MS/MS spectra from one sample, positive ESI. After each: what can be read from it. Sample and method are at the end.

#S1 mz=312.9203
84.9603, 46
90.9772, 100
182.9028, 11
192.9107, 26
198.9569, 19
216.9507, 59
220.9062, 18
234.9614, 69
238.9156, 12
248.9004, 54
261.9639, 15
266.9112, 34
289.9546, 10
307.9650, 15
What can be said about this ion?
Reads as inorganic or metal-containing ion. Eluted at 33 s.

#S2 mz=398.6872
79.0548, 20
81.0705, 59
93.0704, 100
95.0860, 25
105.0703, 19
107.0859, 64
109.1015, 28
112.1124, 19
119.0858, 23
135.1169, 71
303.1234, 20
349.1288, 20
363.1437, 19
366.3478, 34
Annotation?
By mass alone: 135.1169 C10H15+, 119.0858 C9H11+, 112.1124 C7H14N+, 109.1015 C8H13+, 107.0859 C8H11+, 105.0703 C8H9+, 95.0860 C7H11+, 93.0704 C7H9+, 81.0705 C6H9+, 79.0548 C6H7+. No formula scored well. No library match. Eluted at 411 s.

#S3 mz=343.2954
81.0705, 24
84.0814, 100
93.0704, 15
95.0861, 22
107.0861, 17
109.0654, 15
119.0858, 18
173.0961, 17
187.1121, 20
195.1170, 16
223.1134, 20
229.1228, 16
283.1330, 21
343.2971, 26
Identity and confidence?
Ion formula probably C19H39N2O3+. Eluted at 538 s.
Peak assignments: 81.0705 C6H9+; 84.0814 C5H10N+; 93.0704 C7H9+; 95.0861 C7H11+; 107.0861 C8H11+; 109.0654 C7H9O+; 119.0858 C9H11+; 173.0961 C12H13O+; 187.1121 C13H15O+; 343.2971 C19H39N2O3+ (precursor)

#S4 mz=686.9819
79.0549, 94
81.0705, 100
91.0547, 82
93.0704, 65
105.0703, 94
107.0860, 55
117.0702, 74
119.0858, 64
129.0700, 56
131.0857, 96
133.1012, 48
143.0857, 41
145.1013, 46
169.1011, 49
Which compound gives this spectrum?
By mass alone: 169.1011 C13H13+, 145.1013 C11H13+, 143.0857 C11H11+, 133.1012 C10H13+, 131.0857 C10H11+, 129.0700 C10H9+, 119.0858 C9H11+, 117.0702 C9H9+, 107.0860 C8H11+, 105.0703 C8H9+, 93.0704 C7H9+, 91.0547 C7H7+, 81.0705 C6H9+, 79.0549 C6H7+. Often a marker: 91.0547 (benzyl or tropylium); isomers are possible. No formula scored well. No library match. Eluted at 594 s.

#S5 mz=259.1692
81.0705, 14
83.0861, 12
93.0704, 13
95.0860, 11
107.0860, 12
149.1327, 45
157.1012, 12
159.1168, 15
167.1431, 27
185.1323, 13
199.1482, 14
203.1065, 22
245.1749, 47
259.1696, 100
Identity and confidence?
Composition C17H23O2+; not identified further. Eluted at 626 s.
Peak assignments: 81.0705 C6H9+; 83.0861 C6H11+; 93.0704 C7H9+; 95.0860 C7H11+; 107.0860 C8H11+; 149.1327 C11H17+; 157.1012 C12H13+; 159.1168 C12H15+; 167.1431 C11H19O+ loss of C6H4O; 185.1323 C14H17+ loss of C3H6O2; 199.1482 C15H19+ loss of C2H4O2; 203.1065 C13H15O2+ loss of C4H8; 259.1696 C17H23O2+ (precursor)

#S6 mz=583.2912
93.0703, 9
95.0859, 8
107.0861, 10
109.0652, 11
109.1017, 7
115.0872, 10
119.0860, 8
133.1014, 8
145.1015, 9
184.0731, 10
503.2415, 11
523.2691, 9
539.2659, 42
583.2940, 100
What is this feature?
By mass alone: 145.1015 C11H13+, 133.1014 C10H13+, 119.0860 C9H11+, 115.0872 C5H11N2O+, 109.1017 C8H13+, 109.0652 C7H9O+, 107.0861 C8H11+, 95.0859 C7H11+, 93.0703 C7H9+. Tentative formulas, best first: C34H39N4O5+ (score 0.35, explains 91%). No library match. Eluted at 628 s.

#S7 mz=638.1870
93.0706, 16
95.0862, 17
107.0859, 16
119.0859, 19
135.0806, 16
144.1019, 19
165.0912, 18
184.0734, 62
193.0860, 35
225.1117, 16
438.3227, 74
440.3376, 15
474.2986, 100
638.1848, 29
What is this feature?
By mass alone: 144.1019 C7H14NO2+, 135.0806 C9H11O+, 119.0859 C9H11+, 107.0859 C8H11+, 95.0862 C7H11+, 93.0706 C7H9+. No formula scored well. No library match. Eluted at 633 s.

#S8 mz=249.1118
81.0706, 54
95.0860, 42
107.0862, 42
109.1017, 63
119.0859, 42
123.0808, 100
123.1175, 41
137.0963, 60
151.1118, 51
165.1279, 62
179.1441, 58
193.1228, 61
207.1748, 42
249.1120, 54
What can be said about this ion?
Ion formula probably C14H17O4+. Eluted at 662 s.
Peak assignments: 81.0706 C6H9+; 95.0860 C7H11+; 107.0862 C8H11+; 109.1017 C8H13+; 119.0859 C9H11+; 123.0808 C8H11O+; 137.0963 C9H13O+; 151.1118 C10H15O+ loss of C4H2O3; 165.1279 C11H17O+ loss of C3O3; 193.1228 C12H17O2+ loss of C2O2; 249.1120 C14H17O4+ (precursor)

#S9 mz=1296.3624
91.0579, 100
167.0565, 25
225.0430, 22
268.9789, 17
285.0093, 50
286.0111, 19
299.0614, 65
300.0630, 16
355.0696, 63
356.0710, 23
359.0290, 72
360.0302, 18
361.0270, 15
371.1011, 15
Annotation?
Reads as siloxane background ion. Eluted at 724 s.

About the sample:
Source given for the study: environmental samples
Acquired on: Q Exactive
Preparation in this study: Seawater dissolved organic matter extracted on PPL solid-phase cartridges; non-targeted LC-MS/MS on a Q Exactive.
Extract: PPL solid-phase extraction
Material: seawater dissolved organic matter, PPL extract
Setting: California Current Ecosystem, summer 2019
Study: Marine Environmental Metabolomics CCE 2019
